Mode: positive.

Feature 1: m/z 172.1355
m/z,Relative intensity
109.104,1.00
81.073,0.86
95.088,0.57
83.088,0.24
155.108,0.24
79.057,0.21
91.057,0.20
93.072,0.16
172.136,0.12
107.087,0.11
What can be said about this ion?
Losses from the precursor: NH3 to 155.108, C3H9NO2 to 81.073. No formula scored well. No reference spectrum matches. It comes off at 2.3 min.

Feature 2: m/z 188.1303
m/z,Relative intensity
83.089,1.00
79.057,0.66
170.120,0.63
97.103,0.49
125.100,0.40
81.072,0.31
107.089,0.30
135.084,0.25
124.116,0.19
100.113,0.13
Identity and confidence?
Best ion formula, uncertain: C9H18NO3+. Another ion of the same compound would help confirm this. Some main peaks are unassigned, so the spectrum may be mixed. It comes off at 2.3 min.

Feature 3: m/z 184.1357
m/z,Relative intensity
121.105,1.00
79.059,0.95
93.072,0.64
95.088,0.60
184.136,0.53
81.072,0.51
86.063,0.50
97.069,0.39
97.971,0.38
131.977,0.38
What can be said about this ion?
Best ion formula, uncertain: C10H18NO2+. A better scan would help confirm this. Some main peaks are unassigned, so the spectrum may be mixed. It comes off at 2.3 min.

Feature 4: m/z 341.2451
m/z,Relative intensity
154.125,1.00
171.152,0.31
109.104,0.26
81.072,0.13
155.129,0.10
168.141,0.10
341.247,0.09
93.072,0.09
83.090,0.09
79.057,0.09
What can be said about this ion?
Best ion formula, uncertain: C18H33N2O4+. A better scan would help confirm this. Some main peaks are unassigned, so the spectrum may be mixed. It comes off at 2.3 min.

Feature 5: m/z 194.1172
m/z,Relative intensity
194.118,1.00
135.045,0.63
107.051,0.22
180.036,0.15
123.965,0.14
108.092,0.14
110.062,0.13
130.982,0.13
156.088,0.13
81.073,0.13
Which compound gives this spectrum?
Ion C11H16NO2+, likely [M+H]+ of C11H15NO2; structure open. It comes off at 2.3 min.

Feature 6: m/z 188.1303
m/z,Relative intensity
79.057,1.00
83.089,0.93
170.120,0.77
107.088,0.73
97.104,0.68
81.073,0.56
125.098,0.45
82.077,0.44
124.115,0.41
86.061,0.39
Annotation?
Best ion formula, uncertain: C9H18NO3+. Another ion of the same compound would help confirm this. Some main peaks are unassigned, so the spectrum may be mixed. It comes off at 2.4 min.

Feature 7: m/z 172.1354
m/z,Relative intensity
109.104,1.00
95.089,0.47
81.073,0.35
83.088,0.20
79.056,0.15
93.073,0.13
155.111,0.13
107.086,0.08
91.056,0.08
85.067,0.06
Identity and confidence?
Losses from the precursor: C3H9NO2 to 81.073. No formula scored well. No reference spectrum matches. It comes off at 2.4 min.

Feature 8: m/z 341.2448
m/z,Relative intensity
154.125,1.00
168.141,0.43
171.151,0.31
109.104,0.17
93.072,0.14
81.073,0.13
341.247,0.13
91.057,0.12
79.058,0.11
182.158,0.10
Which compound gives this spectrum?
Ion C18H33N2O4+, likely [M+H]+ of C18H32N2O4; structure open. A better scan would help confirm this. It comes off at 2.4 min.
Fragment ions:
  93.072 = C7H9+
  154.125 = C9H16NO+
  168.141 = C10H18NO+
  171.151 = C9H19N2O+
  341.247 = precursor

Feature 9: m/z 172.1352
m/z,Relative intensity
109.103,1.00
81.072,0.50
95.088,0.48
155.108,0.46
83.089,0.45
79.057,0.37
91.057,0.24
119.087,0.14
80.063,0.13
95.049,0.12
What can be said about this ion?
Losses from the precursor: NH3 to 155.108, C3H9NO2 to 81.072. No formula scored well. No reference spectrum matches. It comes off at 2.4 min.

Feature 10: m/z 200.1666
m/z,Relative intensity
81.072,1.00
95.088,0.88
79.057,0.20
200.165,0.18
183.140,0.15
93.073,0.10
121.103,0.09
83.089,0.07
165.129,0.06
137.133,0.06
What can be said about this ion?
Best ion formula, uncertain: C11H22NO2+. Some main peaks are unassigned, so the spectrum may be mixed. It comes off at 2.4 min.

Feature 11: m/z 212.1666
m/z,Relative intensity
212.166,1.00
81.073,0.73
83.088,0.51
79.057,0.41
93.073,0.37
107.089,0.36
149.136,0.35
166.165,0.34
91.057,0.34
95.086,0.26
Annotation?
Best ion formula, uncertain: C12H22NO2+. Some main peaks are unassigned, so the spectrum may be mixed. It comes off at 2.4 min.

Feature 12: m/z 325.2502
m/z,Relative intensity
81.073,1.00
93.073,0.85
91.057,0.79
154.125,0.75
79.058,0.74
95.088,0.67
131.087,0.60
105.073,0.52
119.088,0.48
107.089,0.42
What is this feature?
Best ion formula, uncertain: C18H33N2O3+. A better scan would help confirm this. Some main peaks are unassigned, so the spectrum may be mixed. It comes off at 2.4 min.

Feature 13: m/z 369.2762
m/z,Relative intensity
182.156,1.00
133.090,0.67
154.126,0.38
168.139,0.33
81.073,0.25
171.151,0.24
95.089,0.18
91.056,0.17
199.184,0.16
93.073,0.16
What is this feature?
No formula scored well. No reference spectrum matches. It comes off at 2.4 min.

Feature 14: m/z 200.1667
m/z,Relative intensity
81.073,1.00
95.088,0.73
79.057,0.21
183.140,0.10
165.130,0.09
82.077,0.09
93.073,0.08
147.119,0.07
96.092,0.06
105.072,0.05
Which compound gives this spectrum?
Best ion formula, uncertain: C11H22NO2+. Some main peaks are unassigned, so the spectrum may be mixed. It comes off at 2.4 min.

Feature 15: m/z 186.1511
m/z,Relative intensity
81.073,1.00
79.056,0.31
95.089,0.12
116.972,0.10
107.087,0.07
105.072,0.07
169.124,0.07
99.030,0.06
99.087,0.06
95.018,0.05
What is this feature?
Composition C10H20NO2+; not identified further. A better scan would help confirm this. Some main peaks are unassigned, so the spectrum may be mixed. It comes off at 2.4 min.

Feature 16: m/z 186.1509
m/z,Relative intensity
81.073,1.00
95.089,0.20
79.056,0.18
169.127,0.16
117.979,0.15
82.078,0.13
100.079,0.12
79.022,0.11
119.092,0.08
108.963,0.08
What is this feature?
Composition C10H20NO2+; not identified further. A better scan would help confirm this. Some main peaks are unassigned, so the spectrum may be mixed. It comes off at 2.5 min.

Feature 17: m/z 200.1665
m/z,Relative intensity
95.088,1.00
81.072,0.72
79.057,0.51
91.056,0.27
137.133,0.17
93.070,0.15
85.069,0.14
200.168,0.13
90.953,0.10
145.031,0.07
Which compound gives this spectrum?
Best ion formula, uncertain: C11H22NO2+. Some main peaks are unassigned, so the spectrum may be mixed. It comes off at 2.5 min.

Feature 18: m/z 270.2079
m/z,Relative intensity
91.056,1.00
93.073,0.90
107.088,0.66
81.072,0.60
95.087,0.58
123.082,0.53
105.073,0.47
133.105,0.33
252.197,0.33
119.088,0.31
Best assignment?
Best ion formula, uncertain: C15H28NO3+. A better scan would help confirm this. Some main peaks are unassigned, so the spectrum may be mixed. It comes off at 2.5 min.

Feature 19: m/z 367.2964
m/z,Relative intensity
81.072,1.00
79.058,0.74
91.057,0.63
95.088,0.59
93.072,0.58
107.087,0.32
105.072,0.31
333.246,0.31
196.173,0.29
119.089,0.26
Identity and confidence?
No formula scored well. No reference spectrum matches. It comes off at 2.5 min.

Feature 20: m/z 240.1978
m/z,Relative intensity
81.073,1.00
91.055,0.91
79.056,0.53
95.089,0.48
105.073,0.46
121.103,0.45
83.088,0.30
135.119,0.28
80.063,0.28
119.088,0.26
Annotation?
Best ion formula, uncertain: C14H26NO2+. A better scan would help confirm this. Some main peaks are unassigned, so the spectrum may be mixed. It comes off at 2.5 min.

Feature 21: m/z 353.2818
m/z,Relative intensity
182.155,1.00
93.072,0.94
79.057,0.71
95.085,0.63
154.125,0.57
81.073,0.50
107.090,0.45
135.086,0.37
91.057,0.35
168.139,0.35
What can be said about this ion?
No formula scored well. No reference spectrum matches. It comes off at 2.5 min.

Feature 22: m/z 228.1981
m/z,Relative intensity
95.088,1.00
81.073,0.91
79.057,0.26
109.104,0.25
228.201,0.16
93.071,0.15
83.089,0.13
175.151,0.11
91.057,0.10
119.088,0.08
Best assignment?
Composition C13H26NO2+; not identified further. A better scan would help confirm this. Some main peaks are unassigned, so the spectrum may be mixed. It comes off at 2.6 min.

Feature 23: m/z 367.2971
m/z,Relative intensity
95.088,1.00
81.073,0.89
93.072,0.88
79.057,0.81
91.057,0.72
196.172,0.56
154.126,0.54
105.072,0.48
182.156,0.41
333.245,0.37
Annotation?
No formula scored well. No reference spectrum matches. It comes off at 2.6 min.

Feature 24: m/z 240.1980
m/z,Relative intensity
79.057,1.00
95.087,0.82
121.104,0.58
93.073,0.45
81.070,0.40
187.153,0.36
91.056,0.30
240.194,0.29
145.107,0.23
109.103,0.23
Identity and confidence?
Best ion formula, uncertain: C14H26NO2+. Some main peaks are unassigned, so the spectrum may be mixed. It comes off at 2.6 min.

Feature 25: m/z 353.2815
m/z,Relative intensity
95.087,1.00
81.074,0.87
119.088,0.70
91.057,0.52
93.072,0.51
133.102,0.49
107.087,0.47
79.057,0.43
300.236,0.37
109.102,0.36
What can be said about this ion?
Best ion formula, uncertain: C20H37N2O3+. Another ion of the same compound would help confirm this. Some main peaks are unassigned, so the spectrum may be mixed. It comes off at 2.6 min.

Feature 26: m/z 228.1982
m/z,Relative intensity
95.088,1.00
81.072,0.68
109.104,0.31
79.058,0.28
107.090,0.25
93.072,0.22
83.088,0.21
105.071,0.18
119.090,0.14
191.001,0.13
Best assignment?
Composition C13H26NO2+; not identified further. A better scan would help confirm this. Some main peaks are unassigned, so the spectrum may be mixed. It comes off at 2.6 min.

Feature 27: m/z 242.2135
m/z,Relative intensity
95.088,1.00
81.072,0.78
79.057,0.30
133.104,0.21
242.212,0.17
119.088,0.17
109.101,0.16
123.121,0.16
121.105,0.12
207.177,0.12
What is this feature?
Composition C14H28NO2+; not identified further. Some main peaks are unassigned, so the spectrum may be mixed. It comes off at 2.6 min.

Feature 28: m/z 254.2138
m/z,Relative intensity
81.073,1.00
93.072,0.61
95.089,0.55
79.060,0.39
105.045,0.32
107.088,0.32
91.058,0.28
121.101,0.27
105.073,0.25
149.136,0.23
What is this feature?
Best ion formula, uncertain: C15H28NO2+. A better scan would help confirm this. Some main peaks are unassigned, so the spectrum may be mixed. It comes off at 2.6 min.

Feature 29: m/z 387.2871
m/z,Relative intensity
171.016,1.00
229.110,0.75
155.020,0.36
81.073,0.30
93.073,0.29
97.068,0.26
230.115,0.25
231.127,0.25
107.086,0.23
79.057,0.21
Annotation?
No formula scored well. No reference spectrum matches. It comes off at 2.6 min.

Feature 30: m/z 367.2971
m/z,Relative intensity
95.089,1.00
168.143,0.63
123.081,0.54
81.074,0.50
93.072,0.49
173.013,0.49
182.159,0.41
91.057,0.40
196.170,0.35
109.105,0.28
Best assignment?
No formula scored well. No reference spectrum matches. It comes off at 2.6 min.

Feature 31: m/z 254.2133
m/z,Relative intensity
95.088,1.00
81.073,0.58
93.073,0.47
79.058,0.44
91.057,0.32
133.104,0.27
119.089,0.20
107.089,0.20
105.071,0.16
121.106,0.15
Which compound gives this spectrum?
Best ion formula, uncertain: C15H28NO2+. A better scan would help confirm this. Some main peaks are unassigned, so the spectrum may be mixed. It comes off at 2.6 min.

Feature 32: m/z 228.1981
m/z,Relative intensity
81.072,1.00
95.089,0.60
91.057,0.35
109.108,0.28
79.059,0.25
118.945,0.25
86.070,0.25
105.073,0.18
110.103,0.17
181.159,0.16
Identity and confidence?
No formula scored well. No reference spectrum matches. It comes off at 2.6 min.

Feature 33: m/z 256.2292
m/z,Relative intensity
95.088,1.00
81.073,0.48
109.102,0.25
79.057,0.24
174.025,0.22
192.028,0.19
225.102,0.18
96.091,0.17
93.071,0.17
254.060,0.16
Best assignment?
Best ion formula, uncertain: C15H30NO2+. It comes off at 2.7 min.

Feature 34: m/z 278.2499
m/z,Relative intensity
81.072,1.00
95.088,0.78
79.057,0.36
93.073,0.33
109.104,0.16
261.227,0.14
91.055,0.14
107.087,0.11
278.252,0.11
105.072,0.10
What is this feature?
Composition C18H32NO+; not identified further. Some main peaks are unassigned, so the spectrum may be mixed. It comes off at 2.7 min.

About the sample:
MS platform: maXis
Run type: blank
Dataset: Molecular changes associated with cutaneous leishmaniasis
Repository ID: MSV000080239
